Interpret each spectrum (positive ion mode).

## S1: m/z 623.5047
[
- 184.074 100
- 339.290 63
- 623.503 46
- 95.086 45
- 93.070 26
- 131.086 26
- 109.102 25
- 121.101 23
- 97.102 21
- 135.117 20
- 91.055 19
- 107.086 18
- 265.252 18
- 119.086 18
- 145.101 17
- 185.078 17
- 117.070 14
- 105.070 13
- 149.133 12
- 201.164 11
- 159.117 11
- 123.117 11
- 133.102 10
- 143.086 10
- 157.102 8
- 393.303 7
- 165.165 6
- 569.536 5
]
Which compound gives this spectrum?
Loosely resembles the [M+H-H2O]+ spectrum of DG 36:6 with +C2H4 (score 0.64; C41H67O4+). Formula candidates: C41H67O4+ (score 0.85, explains 91%). If C41H67O4+: fragments: 339.290 C21H39O3+, 201.164 C15H21+, 165.165 C12H21+, 159.117 C12H15+, 157.102 C12H13+, 149.133 C11H17+, 145.101 C11H13+, 143.086 C11H11+, 135.117 C10H15+, 133.102 C10H13+, 131.086 C10H11+, 123.117 C9H15+, 121.101 C9H13+, 119.086 C9H11+, 117.070 C9H9+, 109.102 C8H13+, 107.086 C8H11+, 105.070 C8H9+, 97.102 C7H13+, 95.086 C7H11+, 93.070 C7H9+, 91.055 C7H7+. Observed at 860 s.

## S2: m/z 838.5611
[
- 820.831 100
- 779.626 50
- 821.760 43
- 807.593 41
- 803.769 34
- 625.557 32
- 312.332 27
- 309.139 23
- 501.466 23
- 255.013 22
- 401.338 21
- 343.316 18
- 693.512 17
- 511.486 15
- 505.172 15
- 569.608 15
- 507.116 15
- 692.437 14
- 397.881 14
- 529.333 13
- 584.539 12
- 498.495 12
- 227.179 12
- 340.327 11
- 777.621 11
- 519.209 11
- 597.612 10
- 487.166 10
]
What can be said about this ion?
Best ion formula, uncertain: C46H81NO10P+. This scan alone may not settle the call. Observed at 862 s.

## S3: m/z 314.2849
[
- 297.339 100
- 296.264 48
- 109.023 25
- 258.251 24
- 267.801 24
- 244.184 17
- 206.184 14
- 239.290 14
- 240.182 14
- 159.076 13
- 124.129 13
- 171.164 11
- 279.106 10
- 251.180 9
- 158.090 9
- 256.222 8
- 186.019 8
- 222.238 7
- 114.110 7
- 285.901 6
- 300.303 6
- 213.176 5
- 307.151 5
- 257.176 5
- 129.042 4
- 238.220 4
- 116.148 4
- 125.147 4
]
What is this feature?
Best ion formula, uncertain: C22H36N+. Possibly formed in the source. Some main peaks are unassigned, so the spectrum may be mixed. Observed at 859 s.

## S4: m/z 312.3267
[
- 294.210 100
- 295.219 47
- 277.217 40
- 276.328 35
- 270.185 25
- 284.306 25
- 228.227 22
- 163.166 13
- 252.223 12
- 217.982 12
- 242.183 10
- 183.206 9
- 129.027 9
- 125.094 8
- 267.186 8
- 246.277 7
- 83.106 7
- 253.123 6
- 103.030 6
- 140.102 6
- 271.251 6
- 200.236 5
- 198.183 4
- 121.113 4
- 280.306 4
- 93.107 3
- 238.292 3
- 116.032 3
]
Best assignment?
Best ion formula, uncertain: C20H42NO+. This scan alone may not settle the call. Some main peaks are unassigned, so the spectrum may be mixed. Observed at 856 s.

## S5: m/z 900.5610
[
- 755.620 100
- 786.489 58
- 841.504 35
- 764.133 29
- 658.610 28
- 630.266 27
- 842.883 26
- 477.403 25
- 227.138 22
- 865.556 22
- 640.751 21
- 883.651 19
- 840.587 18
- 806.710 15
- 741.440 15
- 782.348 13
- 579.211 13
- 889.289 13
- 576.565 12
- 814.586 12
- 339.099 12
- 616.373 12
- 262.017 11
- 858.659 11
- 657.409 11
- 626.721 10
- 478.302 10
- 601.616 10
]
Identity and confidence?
The ion is C47H83NO13P+. This ion alone may not settle the call. Observed at 895 s.

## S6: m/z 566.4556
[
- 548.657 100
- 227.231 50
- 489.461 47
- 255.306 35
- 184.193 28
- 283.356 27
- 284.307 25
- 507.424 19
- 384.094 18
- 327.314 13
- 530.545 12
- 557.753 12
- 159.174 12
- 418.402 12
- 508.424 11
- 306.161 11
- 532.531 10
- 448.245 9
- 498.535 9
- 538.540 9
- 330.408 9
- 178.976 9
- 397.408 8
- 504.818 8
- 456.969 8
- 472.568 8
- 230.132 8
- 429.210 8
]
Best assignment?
The ion is C30H65NO6P+. This scan alone may not settle the call. Some main peaks are unassigned, so the spectrum may be mixed. Observed at 909 s.

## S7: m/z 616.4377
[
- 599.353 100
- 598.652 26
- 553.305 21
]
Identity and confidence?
The ion is C40H58NO4+. This scan alone may not settle the call. Some main peaks are unassigned, so the spectrum may be mixed. Observed at 886 s.

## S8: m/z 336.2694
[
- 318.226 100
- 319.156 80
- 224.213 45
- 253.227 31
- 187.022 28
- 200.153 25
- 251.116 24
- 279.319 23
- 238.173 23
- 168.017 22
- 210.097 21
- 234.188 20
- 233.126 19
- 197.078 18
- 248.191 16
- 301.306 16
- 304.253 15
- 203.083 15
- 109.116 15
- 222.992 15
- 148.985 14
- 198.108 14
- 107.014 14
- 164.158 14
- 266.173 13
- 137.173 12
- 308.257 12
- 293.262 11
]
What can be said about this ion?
The ion is C24H34N+. This scan alone may not settle the call. Some main peaks are unassigned, so the spectrum may be mixed. Observed at 836 s.

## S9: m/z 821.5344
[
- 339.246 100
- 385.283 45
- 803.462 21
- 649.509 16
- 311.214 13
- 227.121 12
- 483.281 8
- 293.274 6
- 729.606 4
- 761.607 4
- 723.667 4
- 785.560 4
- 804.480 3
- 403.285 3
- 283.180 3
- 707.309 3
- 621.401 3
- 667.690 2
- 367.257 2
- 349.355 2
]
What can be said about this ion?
Likely formula C46H77O10P ([M+H]+, ion C46H78O10P+). This scan alone may not settle the call. Observed at 843 s.

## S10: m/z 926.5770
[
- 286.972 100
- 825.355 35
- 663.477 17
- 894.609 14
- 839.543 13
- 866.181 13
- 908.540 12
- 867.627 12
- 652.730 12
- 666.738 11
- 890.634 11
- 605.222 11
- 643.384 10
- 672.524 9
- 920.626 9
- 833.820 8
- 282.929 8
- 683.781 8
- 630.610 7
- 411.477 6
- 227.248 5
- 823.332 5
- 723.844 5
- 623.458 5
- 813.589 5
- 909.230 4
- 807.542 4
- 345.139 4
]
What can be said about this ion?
Best ion formula, uncertain: C49H85NO13P+. Observed at 904 s.

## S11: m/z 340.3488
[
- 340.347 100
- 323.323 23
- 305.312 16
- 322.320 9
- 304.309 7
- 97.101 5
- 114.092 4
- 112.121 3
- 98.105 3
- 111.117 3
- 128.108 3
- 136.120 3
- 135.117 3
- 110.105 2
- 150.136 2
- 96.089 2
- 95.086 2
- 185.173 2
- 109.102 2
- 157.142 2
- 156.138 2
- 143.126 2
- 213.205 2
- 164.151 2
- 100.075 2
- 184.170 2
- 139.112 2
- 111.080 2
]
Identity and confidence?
Neutral losses: NH3 to 323.323, H2O + NH3 to 305.312. By mass alone: 135.117 C10H15+, 128.108 C7H14NO+, 114.092 C6H12NO+, 111.117 C8H15+, 109.102 C8H13+, 97.101 C7H13+, 95.086 C7H11+. Observed at 861 s.

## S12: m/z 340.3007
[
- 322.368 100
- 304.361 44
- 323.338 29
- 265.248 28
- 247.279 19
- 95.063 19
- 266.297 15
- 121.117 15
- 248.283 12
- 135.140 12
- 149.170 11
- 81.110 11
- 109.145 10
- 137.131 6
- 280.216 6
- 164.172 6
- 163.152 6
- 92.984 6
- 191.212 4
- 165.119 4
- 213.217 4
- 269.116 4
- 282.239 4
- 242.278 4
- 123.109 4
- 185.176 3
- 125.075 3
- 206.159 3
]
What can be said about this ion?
Best ion formula, uncertain: C24H38N+. This scan alone may not settle the call. Some main peaks are unassigned, so the spectrum may be mixed. Observed at 851 s.

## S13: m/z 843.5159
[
- 339.290 100 C21H39O3+
- 505.234 87 C25H39NaO7P+
- 407.257 82
- 385.275 67 C25H37O3+
- 120.967 58
- 459.249 58 C21H41NaO7P+
- 487.214 12
- 195.004 11 C3H9NaO6P+
- 361.272 10 C21H38NaO3+
- 351.219 5 C20H31O5+
- 93.070 3
- 95.086 3
- 441.239 3
- 176.993 3
- 265.253 3
- 135.117 3
- 121.102 2
- 425.268 2
- 119.086 2
]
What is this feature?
Best ion formula, uncertain: C46H77NaO10P+. Observed at 841 s.

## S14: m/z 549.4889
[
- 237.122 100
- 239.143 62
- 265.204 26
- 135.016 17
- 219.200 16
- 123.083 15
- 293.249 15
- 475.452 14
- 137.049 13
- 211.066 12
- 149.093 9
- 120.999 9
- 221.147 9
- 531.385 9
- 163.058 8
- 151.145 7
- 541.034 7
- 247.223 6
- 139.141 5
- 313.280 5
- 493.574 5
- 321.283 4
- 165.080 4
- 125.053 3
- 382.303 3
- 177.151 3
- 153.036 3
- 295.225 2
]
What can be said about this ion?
The ion is C35H65O4+. This scan alone may not settle the call. Some main peaks are unassigned, so the spectrum may be mixed. Observed at 907 s.

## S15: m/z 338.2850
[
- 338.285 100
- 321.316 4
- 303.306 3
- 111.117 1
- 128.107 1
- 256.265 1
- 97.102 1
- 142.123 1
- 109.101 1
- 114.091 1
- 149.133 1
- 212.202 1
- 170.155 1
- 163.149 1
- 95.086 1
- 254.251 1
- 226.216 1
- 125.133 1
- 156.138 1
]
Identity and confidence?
By mass alone: 163.149 C12H19+, 149.133 C11H17+, 128.107 C7H14NO+, 125.133 C9H17+, 114.091 C6H12NO+, 111.117 C8H15+, 109.101 C8H13+, 97.102 C7H13+, 95.086 C7H11+. Observed at 893 s.

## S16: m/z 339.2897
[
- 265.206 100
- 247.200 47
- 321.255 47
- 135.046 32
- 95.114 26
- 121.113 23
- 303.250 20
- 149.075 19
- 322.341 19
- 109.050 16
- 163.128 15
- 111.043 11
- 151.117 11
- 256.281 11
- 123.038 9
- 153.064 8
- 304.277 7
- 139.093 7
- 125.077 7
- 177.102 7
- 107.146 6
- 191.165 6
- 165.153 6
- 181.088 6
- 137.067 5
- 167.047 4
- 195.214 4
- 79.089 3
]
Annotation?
The ion is C21H39O3+. This scan alone may not settle the call. Some main peaks are unassigned, so the spectrum may be mixed. Observed at 840 s.

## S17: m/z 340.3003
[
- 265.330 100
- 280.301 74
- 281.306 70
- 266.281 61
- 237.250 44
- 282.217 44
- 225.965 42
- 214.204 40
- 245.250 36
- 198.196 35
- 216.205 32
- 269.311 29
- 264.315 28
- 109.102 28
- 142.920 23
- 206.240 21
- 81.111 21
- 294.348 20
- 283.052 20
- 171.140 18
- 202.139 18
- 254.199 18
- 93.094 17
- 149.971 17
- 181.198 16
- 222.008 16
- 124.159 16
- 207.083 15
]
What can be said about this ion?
By mass alone: 109.102 C8H13+. Observed at 903 s.

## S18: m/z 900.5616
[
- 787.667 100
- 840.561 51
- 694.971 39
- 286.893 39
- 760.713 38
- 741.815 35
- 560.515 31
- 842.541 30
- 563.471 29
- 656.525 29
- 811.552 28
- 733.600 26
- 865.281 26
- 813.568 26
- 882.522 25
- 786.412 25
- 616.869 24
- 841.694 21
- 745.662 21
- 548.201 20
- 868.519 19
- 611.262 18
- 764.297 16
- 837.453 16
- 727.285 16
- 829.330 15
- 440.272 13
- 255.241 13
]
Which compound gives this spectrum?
Best ion formula, uncertain: C47H83NO13P+. This ion alone may not settle the call. Some main peaks are unassigned, so the spectrum may be mixed. Observed at 854 s.

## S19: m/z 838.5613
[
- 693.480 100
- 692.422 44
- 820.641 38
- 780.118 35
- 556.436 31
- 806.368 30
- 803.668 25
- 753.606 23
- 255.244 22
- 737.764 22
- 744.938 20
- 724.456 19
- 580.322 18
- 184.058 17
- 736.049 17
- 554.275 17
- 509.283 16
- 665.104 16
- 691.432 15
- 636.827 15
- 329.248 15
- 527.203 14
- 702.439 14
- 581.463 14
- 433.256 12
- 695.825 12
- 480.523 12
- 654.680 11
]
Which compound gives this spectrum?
Best ion formula, uncertain: C46H81NO10P+. This scan alone may not settle the call. Observed at 835 s.

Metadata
Organism: Homo sapiens
Acquired on: LTQ Orbitrap Velos
Sample: material: cells; strain: HEK293T-ACE2; treatment: mock infection
Study: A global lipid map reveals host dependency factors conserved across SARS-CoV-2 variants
